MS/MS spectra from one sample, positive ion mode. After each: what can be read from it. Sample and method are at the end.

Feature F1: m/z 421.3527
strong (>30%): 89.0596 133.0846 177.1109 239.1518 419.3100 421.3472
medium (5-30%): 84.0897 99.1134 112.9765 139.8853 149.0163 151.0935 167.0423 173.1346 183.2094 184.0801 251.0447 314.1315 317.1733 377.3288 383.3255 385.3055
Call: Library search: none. Formula: undetermined. Low-mass fragments fit 89.0596 C4H9O2+. It comes off at 9.6 min.

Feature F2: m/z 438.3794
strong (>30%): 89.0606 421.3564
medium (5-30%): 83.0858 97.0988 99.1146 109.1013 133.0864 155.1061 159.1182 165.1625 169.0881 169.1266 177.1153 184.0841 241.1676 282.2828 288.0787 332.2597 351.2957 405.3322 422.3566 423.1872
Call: Tentative composition C23H52NO6+. This ion alone may not settle the call. It comes off at 9.6 min.

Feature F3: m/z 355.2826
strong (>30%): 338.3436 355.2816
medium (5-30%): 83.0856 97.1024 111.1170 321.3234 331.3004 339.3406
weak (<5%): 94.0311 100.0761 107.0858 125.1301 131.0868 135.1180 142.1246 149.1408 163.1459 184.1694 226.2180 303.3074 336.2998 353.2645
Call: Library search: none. Formula: undetermined. Low-mass fragments fit 111.1170 C8H15+, 107.0858 C8H11+, 100.0761 C5H10NO+, 83.0856 C6H11+. It comes off at 9.6 min.

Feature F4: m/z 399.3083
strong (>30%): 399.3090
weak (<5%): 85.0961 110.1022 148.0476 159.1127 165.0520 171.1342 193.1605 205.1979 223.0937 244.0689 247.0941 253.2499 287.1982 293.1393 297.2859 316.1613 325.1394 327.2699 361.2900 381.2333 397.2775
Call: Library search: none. Formula: undetermined. Neutral losses: C6H10O4 to 253.2499. It comes off at 9.6 min.

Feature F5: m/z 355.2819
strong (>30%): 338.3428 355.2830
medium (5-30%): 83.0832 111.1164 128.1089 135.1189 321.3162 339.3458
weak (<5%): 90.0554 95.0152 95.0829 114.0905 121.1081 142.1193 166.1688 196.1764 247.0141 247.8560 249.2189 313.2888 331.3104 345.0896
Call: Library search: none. Formula: undetermined. Low-mass fragments fit 111.1164 C8H15+, 90.0554 C3H8NO2+. It comes off at 9.7 min.

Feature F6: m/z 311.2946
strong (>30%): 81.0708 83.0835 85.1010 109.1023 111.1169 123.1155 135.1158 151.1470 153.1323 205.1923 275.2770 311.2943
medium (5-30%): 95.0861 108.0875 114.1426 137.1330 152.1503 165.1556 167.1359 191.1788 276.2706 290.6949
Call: Composition C20H39O2+; not identified further. It comes off at 9.7 min.

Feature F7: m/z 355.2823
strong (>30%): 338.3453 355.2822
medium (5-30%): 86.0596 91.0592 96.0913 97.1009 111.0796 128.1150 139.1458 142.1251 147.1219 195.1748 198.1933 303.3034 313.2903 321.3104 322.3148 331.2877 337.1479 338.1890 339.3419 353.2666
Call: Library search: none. Formula: undetermined. Low-mass fragments fit 97.1009 C7H13+, 86.0596 C4H8NO+. It comes off at 9.7 min.

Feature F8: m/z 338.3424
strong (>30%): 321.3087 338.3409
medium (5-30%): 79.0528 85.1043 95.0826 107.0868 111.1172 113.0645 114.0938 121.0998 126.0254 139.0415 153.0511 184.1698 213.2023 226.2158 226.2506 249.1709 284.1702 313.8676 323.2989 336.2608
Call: Tentative composition C22H44NO+. Much of the strong signal is not assigned to this ion. It comes off at 9.7 min.

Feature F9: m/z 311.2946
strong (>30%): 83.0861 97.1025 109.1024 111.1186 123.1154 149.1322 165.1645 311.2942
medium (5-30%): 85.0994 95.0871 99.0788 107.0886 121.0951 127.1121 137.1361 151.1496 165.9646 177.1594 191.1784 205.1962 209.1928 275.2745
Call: Composition C20H39O2+; not identified further. It comes off at 9.7 min.

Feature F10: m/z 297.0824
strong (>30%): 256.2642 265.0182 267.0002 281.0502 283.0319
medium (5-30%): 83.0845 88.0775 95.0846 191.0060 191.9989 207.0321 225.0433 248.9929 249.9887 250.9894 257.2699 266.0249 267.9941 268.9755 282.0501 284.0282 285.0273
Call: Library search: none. Formula: undetermined. It comes off at 9.7 min.

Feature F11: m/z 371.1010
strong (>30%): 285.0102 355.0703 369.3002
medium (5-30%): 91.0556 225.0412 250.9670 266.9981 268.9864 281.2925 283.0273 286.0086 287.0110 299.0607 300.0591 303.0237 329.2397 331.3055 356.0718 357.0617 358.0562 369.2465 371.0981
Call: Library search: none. Formula: undetermined. It comes off at 9.7 min.

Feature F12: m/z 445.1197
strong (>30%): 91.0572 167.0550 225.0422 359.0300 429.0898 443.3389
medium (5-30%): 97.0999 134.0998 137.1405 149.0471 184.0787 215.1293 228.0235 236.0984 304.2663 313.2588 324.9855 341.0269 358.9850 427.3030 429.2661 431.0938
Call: Tentative composition C20H26KN2O5S+. It comes off at 9.7 min.

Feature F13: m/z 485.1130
strong (>30%): 485.1124 [C23H21F3N2NaO3S+ precursor]
weak (<5%): 168.0555 192.9997 207.0327 [C11H5FN2Na+] 209.0313 211.0086 223.0639 [C12H9FN2Na+] 224.0644 225.0598 226.0419 227.0405 228.0304 [C7H9F3NO2S+] 282.0529 283.0514 297.0851 299.0731 [C17H15O3S+ (C6H6F3N2Na lost)] 300.0777 301.0599 302.0619 303.0538 357.0619 358.0722
Call: Tentative composition C23H21F3N2NaO3S+. This ion alone may not settle the call. It comes off at 9.8 min.

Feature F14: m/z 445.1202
strong (>30%): 359.0332 [C16H16KO5S+ (C4H10N2 lost)] 429.0798
medium (5-30%): 87.0450 [C4H7O2+] 91.0595 109.1016 [C8H13+] 113.1002 119.0853 [C9H11+] 163.1486 [C12H19+] 167.0576 [C6H12KN2O+] 197.0807 [C10H13O4+] 198.1882 203.0935 [C10H16KN2+] 207.0354 [C8H12KN2S+] 226.0438 [C14H10OS+•] 326.9862 351.3128 360.0249 361.0313 381.2800 430.0842 443.2018 443.3312
Call: Tentatively alacepril, CC(=O)SCC(C)C(=O)N1CCCC1C(=O)NC(Cc1ccccc1)C(=O)O or a related isomer (C20H26N2O5S, [M+K]+). This scan alone may not settle the call. It comes off at 9.8 min.
Ranked candidates for C20H26N2O5S [M+K]+: alacepril, CC(=O)SCC(C)C(=O)N1CCCC1C(=O)NC(Cc1ccccc1)C(=O)O (53%) | none of these (47%)

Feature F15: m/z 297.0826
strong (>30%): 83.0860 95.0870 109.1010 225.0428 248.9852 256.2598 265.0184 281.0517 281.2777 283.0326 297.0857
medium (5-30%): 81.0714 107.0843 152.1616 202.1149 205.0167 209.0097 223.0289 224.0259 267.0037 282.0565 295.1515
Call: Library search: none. Formula: undetermined. Low-mass fragments fit 83.0860 C6H11+. It comes off at 9.8 min.

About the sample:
Mass spectrometer: maXis 4G
Study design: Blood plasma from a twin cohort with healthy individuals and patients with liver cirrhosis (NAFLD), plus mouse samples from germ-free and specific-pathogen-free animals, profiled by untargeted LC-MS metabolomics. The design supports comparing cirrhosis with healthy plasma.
This injection: run type: blank
Study: Nobel twin study blood plasma
MassIVE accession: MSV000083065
